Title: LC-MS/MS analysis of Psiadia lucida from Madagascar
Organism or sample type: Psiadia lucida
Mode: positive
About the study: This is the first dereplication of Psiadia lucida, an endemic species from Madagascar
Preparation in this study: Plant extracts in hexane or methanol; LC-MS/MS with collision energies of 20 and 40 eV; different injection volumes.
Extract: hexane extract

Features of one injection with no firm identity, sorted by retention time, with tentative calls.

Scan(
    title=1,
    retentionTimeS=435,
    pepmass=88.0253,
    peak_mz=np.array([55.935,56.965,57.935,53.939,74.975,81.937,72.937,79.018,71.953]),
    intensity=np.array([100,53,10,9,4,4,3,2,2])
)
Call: Likely inorganic or metal-containing ion.

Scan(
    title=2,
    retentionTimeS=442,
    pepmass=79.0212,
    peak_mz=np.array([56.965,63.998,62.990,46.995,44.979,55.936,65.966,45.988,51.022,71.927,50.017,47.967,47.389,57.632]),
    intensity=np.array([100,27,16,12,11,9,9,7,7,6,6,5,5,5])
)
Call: Likely formula C2H6OS ([M+H]+, ion C2H7OS+). Some main peaks are unassigned, so the spectrum may be mixed.

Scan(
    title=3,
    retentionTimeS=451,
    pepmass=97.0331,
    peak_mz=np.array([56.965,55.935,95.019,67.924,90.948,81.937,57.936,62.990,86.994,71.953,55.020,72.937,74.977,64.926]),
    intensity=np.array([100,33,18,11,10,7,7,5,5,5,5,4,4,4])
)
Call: Tentative composition C2H9O2S+. This ion alone may not settle the call. Some main peaks are unassigned, so the spectrum may be mixed.

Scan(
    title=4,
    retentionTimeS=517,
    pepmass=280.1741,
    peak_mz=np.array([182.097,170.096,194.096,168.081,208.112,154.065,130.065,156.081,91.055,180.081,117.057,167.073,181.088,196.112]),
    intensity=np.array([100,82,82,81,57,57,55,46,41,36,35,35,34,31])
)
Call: Tentative composition C19H22NO+.
Assigned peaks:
  91.055 C7H7+ loss of C12H15NO
  117.057 C8H7N+•
  130.065 C9H8N+ loss of C10H14O
  154.065 C11H8N+ loss of C8H14O
  156.081 C11H10N+ loss of C8H12O
  167.073 C12H9N+•
  168.081 C12H10N+ loss of C7H12O
  170.096 C12H12N+ loss of C7H10O
  180.081 C13H10N+ loss of C6H12O
  181.088 C13H11N+•
  182.097 C13H12N+ loss of C6H10O
  194.096 C14H12N+ loss of C5H10O
  196.112 C14H14N+ loss of C5H8O
  208.112 C15H14N+ loss of C4H8O

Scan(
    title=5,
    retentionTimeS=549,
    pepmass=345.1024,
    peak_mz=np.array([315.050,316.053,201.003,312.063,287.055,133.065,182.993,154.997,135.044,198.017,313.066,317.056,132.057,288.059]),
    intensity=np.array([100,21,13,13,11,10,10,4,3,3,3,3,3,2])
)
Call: [M+H]+ of C18H16O7, probably Nevadensin, COc1ccc(-c2cc(=O)c3c(O)c(OC)c(O)c(OC)c3o2)cc1. Likely class: Flavonoids.
Chance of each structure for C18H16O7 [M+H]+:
  0.77 Nevadensin, COc1ccc(-c2cc(=O)c3c(O)c(OC)c(O)c(OC)c3o2)cc1
  0.23 none of these
Assigned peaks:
  133.065 C9H9O+
  201.003 C7H5O7+ loss of C11H12
  287.055 C15H11O6+ loss of C3H6O
  312.063 C17H12O6+•
  315.050 C16H11O7+ loss of C2H6

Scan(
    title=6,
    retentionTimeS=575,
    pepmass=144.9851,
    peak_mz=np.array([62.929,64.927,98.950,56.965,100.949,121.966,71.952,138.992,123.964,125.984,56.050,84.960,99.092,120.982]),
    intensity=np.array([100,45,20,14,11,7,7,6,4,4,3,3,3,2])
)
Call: Likely inorganic or metal-containing ion. A better scan would help confirm this.

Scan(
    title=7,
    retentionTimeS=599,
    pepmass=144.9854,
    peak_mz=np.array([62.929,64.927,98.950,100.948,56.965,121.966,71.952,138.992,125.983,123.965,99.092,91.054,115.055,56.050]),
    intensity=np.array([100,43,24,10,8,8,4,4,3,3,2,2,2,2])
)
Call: Likely inorganic or metal-containing ion.

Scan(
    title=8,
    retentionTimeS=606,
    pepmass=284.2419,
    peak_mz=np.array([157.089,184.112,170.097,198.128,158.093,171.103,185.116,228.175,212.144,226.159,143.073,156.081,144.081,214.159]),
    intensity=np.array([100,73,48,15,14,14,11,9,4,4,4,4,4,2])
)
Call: Likely formula C20H29N ([M+H]+, ion C20H30N+). Likely class: Quinolines and derivatives.
Assigned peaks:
  157.089 C11H11N+•
  170.097 C12H12N+ loss of C8H18
  184.112 C13H14N+ loss of C7H16
  198.128 C14H16N+ loss of C6H14
  212.144 C15H18N+ loss of C5H12
  226.159 C16H20N+ loss of C4H10
  228.175 C16H22N+ loss of C4H8

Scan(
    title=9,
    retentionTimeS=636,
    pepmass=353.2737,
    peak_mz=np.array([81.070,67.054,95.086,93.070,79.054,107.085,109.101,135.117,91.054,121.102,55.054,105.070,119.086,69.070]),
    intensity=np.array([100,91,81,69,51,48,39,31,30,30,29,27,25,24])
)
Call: Tentatively the lipid MG 18:3 (C21H36O4, [M+H]+).
Assigned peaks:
  55.054 C4H7+
  67.054 C5H7+
  69.070 C5H9+
  79.054 C6H7+
  81.070 C6H9+
  91.054 C7H7+
  93.070 C7H9+
  95.086 C7H11+
  105.070 C8H9+
  107.085 C8H11+
  109.101 C8H13+
  119.086 C9H11+
  121.102 C9H13+
  135.117 C10H15+

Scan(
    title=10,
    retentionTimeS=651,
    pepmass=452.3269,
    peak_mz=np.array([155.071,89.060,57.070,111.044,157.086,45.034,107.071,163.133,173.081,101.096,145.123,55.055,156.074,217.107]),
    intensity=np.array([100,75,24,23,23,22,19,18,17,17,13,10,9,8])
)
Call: [M+NH4]+ of C22H42O8; best candidate, uncertain: Bis[2-(2-butoxyethoxy)ethyl] hexandioate, CCCCOCCOCCOC(=O)CCCCC(=O)OCCOCCOCCCC. A better scan would help confirm this.
Chance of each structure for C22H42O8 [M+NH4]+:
  0.63 Bis[2-(2-butoxyethoxy)ethyl] hexandioate, CCCCOCCOCCOC(=O)CCCCC(=O)OCCOCCOCCCC
  0.05 bis[2-[2-(2-methylpropoxy)ethoxy]ethyl] hexanedioate, CC(C)COCCOCCOC(=O)CCCCC(=O)OCCOCCOCC(C)C
  0.32 none of these
Assigned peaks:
  45.034 C2H5O+
  55.055 C4H7+
  57.070 C4H9+
  89.060 C4H9O2+
  101.096 C6H13O+
  107.071 C4H11O3+
  111.044 C6H7O2+
  145.123 C8H17O2+
  155.071 C8H11O3+
  157.086 C8H13O3+
  163.133 C8H19O3+
  173.081 C8H13O4+
  217.107 C10H17O5+

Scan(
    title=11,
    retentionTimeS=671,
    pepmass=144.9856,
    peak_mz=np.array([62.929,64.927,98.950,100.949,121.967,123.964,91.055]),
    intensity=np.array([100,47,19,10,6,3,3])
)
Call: Likely inorganic or metal-containing ion.

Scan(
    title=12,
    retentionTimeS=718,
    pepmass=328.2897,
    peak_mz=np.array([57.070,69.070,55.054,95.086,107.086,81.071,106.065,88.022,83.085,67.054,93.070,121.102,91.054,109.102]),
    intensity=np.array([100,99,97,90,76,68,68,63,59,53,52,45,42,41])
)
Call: Tentative composition C19H38NO3+. A better scan would help confirm this.
Assigned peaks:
  55.054 C4H7+
  57.070 C4H9+
  67.054 C5H7+
  69.070 C5H9+
  81.071 C6H9+
  83.085 C6H11+
  91.054 C7H7+
  93.070 C7H9+
  95.086 C7H11+
  106.065 C7H8N+
  107.086 C8H11+
  109.102 C8H13+
  121.102 C9H13+

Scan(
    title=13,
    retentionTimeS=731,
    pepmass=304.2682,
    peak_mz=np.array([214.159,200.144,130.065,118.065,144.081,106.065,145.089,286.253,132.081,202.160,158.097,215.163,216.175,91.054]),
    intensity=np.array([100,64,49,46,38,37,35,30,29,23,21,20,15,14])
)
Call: Tentative composition C20H34NO+.
Assigned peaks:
  91.054 C7H7+
  106.065 C7H8N+ loss of C13H26O
  118.065 C8H8N+ loss of C12H26O
  130.065 C9H8N+ loss of C11H26O
  132.081 C9H10N+ loss of C11H24O
  144.081 C10H10N+ loss of C10H24O
  145.089 C10H11N+•
  158.097 C11H12N+ loss of C9H22O
  202.160 C14H20N+ loss of C6H14O
  216.175 C15H22N+ loss of C5H12O
  286.253 C20H32N+ loss of H2O

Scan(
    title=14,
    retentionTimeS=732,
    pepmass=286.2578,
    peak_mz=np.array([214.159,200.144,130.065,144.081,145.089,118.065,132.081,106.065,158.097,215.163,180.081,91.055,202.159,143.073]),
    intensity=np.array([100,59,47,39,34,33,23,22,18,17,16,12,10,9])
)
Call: Tentative composition C20H32N+.
Assigned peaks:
  91.055 C7H7+ loss of C13H25N
  106.065 C7H8N+ loss of C13H24
  118.065 C8H8N+ loss of C12H24
  130.065 C9H8N+ loss of C11H24
  132.081 C9H10N+ loss of C11H22
  144.081 C10H10N+ loss of C10H22
  145.089 C10H11N+•
  158.097 C11H12N+ loss of C9H20
  200.144 C14H18N+ loss of C6H14
  202.159 C14H20N+ loss of C6H12
  214.159 C15H20N+ loss of C5H12

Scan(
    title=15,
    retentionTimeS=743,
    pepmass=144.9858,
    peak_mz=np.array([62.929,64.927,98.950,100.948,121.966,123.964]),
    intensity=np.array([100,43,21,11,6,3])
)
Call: Likely inorganic or metal-containing ion.

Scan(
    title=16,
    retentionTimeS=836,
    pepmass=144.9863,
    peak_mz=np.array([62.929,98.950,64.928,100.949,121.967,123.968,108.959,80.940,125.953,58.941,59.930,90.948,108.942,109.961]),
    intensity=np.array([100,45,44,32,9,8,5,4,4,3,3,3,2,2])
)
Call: Likely inorganic or metal-containing ion.

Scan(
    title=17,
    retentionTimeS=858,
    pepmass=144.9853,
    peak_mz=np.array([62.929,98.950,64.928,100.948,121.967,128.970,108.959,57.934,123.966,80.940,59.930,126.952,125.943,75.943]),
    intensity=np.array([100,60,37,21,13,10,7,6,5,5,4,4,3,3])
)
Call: Likely inorganic or metal-containing ion.

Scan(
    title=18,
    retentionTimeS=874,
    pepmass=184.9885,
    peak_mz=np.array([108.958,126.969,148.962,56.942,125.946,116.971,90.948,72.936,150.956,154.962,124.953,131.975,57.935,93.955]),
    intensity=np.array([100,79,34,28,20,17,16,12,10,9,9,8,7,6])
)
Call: Likely inorganic or metal-containing ion.

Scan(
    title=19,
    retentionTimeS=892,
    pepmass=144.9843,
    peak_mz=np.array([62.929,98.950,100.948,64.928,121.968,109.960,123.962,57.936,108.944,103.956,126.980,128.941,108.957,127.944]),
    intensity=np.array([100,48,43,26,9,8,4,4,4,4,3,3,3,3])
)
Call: Likely inorganic or metal-containing ion.

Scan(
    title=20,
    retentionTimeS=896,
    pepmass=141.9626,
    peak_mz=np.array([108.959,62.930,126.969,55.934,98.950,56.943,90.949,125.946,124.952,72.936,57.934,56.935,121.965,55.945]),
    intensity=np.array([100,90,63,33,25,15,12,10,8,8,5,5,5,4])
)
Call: Likely inorganic or metal-containing ion.

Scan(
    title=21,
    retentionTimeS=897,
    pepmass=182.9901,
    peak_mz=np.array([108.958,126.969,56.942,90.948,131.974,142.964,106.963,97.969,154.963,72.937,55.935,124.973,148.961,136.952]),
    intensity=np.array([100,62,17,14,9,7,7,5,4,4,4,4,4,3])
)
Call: Likely inorganic or metal-containing ion.

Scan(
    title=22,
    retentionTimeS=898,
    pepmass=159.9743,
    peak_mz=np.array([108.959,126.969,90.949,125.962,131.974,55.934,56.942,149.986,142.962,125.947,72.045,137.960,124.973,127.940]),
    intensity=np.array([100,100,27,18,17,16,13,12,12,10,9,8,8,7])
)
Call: Likely inorganic or metal-containing ion.

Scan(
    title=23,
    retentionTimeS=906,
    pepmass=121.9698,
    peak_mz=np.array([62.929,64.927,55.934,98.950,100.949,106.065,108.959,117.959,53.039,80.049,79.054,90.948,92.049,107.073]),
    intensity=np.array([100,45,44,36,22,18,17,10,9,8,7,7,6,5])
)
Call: Likely inorganic or metal-containing ion.

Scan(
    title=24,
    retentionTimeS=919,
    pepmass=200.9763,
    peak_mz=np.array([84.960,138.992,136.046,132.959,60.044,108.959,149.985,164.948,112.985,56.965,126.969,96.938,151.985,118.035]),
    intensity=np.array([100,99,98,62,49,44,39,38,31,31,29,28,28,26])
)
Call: Likely inorganic or metal-containing ion.

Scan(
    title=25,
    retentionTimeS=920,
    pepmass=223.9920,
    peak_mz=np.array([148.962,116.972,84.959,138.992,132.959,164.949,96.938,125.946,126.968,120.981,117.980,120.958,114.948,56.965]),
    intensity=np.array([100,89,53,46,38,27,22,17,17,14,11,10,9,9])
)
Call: Likely inorganic or metal-containing ion.

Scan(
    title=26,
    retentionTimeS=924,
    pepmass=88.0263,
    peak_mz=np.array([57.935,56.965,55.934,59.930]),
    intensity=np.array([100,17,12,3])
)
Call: Likely inorganic or metal-containing ion.

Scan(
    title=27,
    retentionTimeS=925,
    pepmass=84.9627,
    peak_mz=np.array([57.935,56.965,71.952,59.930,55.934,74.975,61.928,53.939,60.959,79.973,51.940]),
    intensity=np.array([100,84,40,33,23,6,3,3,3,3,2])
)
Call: Likely inorganic or metal-containing ion.

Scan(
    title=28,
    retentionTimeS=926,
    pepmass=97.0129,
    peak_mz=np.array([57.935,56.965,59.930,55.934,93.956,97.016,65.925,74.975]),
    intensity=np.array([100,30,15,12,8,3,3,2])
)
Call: Likely inorganic or metal-containing ion.

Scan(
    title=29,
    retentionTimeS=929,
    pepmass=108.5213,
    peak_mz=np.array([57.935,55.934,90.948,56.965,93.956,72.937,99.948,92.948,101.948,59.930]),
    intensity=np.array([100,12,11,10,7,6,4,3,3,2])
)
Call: Likely inorganic or metal-containing ion.
